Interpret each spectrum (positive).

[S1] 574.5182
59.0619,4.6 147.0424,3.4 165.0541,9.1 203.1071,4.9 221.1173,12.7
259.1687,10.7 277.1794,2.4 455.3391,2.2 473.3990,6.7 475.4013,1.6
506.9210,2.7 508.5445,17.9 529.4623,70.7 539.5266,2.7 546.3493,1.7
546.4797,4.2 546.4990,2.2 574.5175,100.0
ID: Ion C37H68NO3+, likely [M+NH4]+ of C37H64O3; structure open. RT 8.4 min.
Candidates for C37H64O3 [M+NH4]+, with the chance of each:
20% CCCCCCCCCCCCCCCCCCCCOC(=O)C=Cc1cc(C(C)(C)C)c(O)c(C(C)(C)C)c1 (in silico)
80% other
Peak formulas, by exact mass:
574.5175 C37H68NO3+ precursor
529.4623 C35H61O3+
473.3990 C31H53O3+
259.1687 C17H23O2+
221.1173 C13H17O3+
203.1071 C13H15O2+
165.0541 C9H9O3+

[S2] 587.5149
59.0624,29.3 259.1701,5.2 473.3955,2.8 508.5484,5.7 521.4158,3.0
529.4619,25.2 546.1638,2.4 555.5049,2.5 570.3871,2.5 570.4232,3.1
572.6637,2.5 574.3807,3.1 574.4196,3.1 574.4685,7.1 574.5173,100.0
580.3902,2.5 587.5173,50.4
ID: The ion is C37H67N2O3+. Another ion of the same compound would help confirm this. Much of the strong signal is not assigned to this ion. RT 8.4 min.

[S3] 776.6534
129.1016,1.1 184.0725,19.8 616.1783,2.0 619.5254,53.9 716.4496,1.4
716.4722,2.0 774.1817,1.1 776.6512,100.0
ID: Tentatively the lipid PC O-36:0 (C44H90NO7P, [M+H]+). RT 8.5 min.
Peak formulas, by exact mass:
776.6512 C44H91NO7P+ precursor
184.0725 C5H15NO4P+

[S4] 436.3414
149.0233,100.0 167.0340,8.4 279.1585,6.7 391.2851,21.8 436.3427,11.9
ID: Ion C26H46NO4+, likely [M+NH4]+ of C26H42O4; structure open. Class: Benzene and substituted derivatives. This scan alone may not settle the call. RT 8.5 min.
Peak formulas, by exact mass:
436.3427 C26H46NO4+ precursor
391.2851 C24H39O4+
279.1585 C16H23O4+
167.0340 C8H7O4+
149.0233 C8H5O3+

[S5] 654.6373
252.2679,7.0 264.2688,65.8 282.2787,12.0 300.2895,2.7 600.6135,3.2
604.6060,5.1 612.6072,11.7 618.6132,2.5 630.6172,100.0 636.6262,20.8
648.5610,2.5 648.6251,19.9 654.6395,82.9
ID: Best ion formula, uncertain: C41H84NO4+. RT 8.5 min.

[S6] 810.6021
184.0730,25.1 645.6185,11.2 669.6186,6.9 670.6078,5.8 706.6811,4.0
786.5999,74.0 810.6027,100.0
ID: Best ion formula, uncertain: C46H85NO8P+. RT 8.5 min.

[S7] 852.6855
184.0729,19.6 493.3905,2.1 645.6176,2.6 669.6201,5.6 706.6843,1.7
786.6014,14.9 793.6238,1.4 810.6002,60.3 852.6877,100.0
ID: Best ion formula, uncertain: C50H95NO7P+. This scan alone may not settle the call. RT 8.5 min.

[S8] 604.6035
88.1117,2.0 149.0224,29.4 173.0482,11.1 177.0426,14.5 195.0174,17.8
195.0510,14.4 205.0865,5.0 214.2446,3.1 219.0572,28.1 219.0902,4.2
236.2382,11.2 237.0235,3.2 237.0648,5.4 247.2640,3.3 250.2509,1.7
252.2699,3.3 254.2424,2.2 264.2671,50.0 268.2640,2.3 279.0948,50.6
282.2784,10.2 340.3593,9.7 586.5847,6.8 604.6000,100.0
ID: Best ion formula, uncertain: C40H78NO2+. RT 8.6 min.

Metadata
Organism or sample type: Mus musculus
Run details: time: 10 months; material: plasma; treatment: maternal Mediterranean diet plus BPA
Study: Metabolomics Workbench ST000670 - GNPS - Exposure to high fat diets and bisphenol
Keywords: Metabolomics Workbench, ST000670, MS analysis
